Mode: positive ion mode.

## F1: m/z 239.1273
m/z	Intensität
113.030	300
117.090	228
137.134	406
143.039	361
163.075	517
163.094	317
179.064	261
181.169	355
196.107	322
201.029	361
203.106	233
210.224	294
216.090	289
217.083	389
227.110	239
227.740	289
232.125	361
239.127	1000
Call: The ion is C13H19O4+. This scan alone may not settle the call. Much of the strong signal is not assigned to this ion. Retention 4.3 min.

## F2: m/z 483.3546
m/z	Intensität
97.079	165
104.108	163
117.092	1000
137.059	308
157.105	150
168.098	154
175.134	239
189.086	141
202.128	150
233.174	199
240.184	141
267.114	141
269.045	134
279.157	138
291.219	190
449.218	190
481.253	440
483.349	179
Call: Tentatively PPG (8), CC(O)COC(C)COC(C)COC(C)COC(C)COC(C)COC(C)COC(C)CO (C24H50O9, [M+H]+). Much of the strong signal is not assigned to this ion. Retention 4.3 min.

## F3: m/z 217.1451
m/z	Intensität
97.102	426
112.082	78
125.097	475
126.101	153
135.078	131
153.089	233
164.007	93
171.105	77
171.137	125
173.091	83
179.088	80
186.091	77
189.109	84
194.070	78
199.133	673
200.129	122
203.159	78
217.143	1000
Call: Tentatively azelaic acid monoethyl ester, CCOC(=O)CCCCCCCC(=O)O (C11H20O4, [M+H]+). Retention 4.4 min.
Ranked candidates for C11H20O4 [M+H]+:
azelaic acid monoethyl ester, CCOC(=O)CCCCCCCC(=O)O: 51%
Undecanedioic acid, O=C(O)CCCCCCCCCC(=O)O: 3%
none of these: 46%
Peak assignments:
217.143 C11H21O4+ (precursor)
199.133 C11H19O3+ loss of H2O
171.137 C10H19O2+ loss of CH2O2
125.097 C8H13O+ loss of C3H8O3
97.102 C7H13+

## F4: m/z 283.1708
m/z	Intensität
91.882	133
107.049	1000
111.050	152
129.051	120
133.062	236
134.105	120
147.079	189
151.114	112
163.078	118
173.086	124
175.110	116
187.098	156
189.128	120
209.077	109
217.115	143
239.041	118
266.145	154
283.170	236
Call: Best ion formula, uncertain: C19H23O2+. This scan alone may not settle the call. Much of the strong signal is not assigned to this ion. Retention 4.5 min.

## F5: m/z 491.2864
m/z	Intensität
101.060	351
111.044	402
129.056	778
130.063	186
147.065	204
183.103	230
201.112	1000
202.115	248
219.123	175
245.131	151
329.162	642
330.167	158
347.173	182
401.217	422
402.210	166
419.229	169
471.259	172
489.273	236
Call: Likely O=C(CCCCC(=O)OCCCCOC(=O)CCCCC(=O)OCCCCO)OCCCCO (C24H42O10, [M+H]+). Retention 4.5 min.
Ranked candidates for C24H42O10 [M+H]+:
O=C(CCCCC(=O)OCCCCOC(=O)CCCCC(=O)OCCCCO)OCCCCO: 73%
none of these: 27%
Peak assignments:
419.229 C20H35O9+ (piece *OC(=O)CCCCC(=O)OCCCCOC(=O)CCCCC(=O)OCCCCO)
401.217 C20H33O8+ (piece *C(=O)CCCCC(=O)OCCCCOC(=O)CCCCC(=O)OCCCCO)
347.173 C16H27O8+
329.162 C16H25O7+
245.131 C19H17+
219.123 C10H19O5+ (piece *OC(=O)CCCCC(=O)OCCCCO)
201.112 C10H17O4+ (piece *C(=O)CCCCC(=O)OCCCCO)
183.103 C10H15O3+
147.065 C6H11O4+
129.056 C6H9O3+
111.044 C6H7O2+
101.060 C5H9O2+

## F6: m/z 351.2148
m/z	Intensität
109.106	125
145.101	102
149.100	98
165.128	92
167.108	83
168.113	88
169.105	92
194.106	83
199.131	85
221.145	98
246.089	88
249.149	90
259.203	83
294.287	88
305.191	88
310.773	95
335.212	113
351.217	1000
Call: Best ion formula, uncertain: C18H32NaO5+. This ion alone may not settle the call. Retention 4.5 min.

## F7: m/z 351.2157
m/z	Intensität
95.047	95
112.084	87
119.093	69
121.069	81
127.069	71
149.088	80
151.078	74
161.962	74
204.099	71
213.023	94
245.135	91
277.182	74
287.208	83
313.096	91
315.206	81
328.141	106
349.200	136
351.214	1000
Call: Best ion formula, uncertain: C18H32NaO5+. This ion alone may not settle the call. Retention 4.5 min.

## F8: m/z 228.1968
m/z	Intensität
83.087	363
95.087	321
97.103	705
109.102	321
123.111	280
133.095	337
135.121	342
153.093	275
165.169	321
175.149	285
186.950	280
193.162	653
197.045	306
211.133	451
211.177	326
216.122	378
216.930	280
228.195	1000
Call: Best ion formula, uncertain: C13H26NO2+. Much of the strong signal is not assigned to this ion. Retention 4.5 min.

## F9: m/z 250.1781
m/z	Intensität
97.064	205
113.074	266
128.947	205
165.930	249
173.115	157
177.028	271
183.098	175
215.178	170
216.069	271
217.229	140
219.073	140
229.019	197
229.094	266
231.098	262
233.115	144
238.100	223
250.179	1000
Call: Best ion formula, uncertain: C15H24NO2+. This scan alone may not settle the call. Much of the strong signal is not assigned to this ion. Retention 4.5 min.

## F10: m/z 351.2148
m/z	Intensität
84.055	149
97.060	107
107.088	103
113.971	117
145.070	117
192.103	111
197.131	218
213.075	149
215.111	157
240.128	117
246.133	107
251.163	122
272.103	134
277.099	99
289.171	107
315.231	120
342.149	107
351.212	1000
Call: Best ion formula, uncertain: C18H32NaO5+. This ion alone may not settle the call. Retention 4.5 min.

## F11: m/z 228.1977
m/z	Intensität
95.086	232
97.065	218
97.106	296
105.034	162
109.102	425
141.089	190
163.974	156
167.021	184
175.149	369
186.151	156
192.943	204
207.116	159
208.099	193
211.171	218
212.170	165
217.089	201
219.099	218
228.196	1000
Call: Best ion formula, uncertain: C13H26NO2+. Much of the strong signal is not assigned to this ion. Retention 4.5 min.

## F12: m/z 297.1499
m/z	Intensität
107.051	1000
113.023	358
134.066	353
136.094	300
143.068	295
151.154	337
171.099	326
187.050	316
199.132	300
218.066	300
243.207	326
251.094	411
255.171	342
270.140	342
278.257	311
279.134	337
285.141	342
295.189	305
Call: Best ion formula, uncertain: C19H21O3+. This scan alone may not settle the call. Much of the strong signal is not assigned to this ion. Retention 4.6 min.

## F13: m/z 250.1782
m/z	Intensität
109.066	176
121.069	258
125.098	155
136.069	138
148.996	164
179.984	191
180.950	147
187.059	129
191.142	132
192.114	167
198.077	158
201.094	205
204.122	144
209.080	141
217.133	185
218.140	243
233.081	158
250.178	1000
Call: Best ion formula, uncertain: C15H24NO2+. This scan alone may not settle the call. Much of the strong signal is not assigned to this ion. Retention 4.6 min.

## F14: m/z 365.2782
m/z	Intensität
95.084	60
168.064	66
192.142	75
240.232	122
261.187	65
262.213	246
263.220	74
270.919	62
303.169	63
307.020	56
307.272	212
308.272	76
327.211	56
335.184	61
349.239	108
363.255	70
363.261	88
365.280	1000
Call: Lauramidopropyl betaine, CCCCCCCCCCCC(=O)NCCC[N+](C)(C)CC(=O)[O-] or a close isomer (C19H38N2O3, [M+Na]+). Retention 4.6 min.

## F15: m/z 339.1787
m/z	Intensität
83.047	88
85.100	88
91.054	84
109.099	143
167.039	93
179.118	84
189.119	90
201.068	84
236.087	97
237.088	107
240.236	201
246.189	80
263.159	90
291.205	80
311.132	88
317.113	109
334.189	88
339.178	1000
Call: Best ion formula, uncertain: C16H28NaO6+. This ion alone may not settle the call. Retention 4.6 min.

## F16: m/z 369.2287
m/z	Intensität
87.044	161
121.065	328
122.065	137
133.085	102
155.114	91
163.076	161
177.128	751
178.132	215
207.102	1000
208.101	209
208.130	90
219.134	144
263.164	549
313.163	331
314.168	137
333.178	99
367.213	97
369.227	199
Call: Best ion formula, uncertain: C20H33O6+. Retention 4.8 min.
Ranked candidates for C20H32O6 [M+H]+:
Cc1cc(CCC(=O)OCCOCCOCCO)cc(C(C)(C)C)c1O: 20%
CCCCC(CC(=O)OCCOCCOCCO)c1ccc(O)c(C)c1: 4%
none of these: 76%
Peak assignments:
369.227 C20H33O6+ (precursor)
313.163 C16H25O6+ loss of C4H8
263.164 C16H23O3+
207.102 C12H15O3+
177.128 C12H17O+
163.076 C10H11O2+
133.085 C6H13O3+
121.065 C8H9O+
87.044 C4H7O2+

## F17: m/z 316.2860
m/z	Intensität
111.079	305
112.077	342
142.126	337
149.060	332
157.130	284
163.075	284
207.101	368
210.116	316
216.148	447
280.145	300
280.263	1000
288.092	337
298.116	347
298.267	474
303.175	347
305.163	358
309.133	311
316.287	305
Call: Best ion formula, uncertain: C18H38NO3+. This scan alone may not settle the call. Much of the strong signal is not assigned to this ion. Retention 4.9 min.

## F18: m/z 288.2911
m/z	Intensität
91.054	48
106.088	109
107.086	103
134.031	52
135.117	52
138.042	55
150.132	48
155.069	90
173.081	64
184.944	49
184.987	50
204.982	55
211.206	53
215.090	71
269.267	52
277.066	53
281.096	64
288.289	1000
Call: Best ion formula, uncertain: C17H38NO2+. This scan alone may not settle the call. Retention 4.9 min.

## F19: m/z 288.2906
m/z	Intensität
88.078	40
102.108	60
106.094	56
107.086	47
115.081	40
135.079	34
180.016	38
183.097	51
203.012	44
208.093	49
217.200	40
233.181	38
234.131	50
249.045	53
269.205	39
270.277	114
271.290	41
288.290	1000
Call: Best ion formula, uncertain: C17H38NO2+. Retention 5.0 min.

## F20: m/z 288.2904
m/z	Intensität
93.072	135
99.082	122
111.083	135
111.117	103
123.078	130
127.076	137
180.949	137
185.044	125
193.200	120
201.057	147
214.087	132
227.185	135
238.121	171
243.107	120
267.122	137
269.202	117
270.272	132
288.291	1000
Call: Best ion formula, uncertain: C17H38NO2+. This scan alone may not settle the call. Much of the strong signal is not assigned to this ion. Retention 5.1 min.

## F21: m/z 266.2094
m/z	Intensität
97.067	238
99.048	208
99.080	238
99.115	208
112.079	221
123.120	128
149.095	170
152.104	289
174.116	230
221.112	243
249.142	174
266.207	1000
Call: Best ion formula, uncertain: C14H29NNaO2+. This ion alone may not settle the call. Retention 5.4 min.

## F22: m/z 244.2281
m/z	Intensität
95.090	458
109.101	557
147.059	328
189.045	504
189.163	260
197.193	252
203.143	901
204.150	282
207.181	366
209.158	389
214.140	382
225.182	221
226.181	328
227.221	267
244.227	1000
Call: Best ion formula, uncertain: C14H30NO2+. This scan alone may not settle the call. Much of the strong signal is not assigned to this ion. Retention 5.4 min.

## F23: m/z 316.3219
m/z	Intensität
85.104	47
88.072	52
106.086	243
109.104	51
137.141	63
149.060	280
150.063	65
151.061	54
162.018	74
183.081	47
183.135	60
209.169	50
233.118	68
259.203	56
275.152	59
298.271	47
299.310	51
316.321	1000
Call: Best ion formula, uncertain: C19H42NO2+. This scan alone may not settle the call. Retention 5.5 min.

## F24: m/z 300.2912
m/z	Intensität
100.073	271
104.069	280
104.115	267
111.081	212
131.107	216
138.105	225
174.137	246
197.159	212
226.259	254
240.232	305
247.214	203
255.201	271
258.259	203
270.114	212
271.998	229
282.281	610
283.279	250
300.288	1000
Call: Best ion formula, uncertain: C18H38NO2+. Retention 5.5 min.

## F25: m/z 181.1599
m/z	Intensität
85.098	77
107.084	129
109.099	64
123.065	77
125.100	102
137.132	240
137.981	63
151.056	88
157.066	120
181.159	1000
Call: Best ion formula, uncertain: C12H21O+. Retention 5.5 min.

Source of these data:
Organism: Homo sapiens
Mass spectrometer: maXis
Run details: time: 4 months after first collection (Time2); method: maXis Impact, ESI positive; extract: ethanol-water (1:1); material: phone surface swab
Study: Trace detection 10 volunteers 4 months later Time2
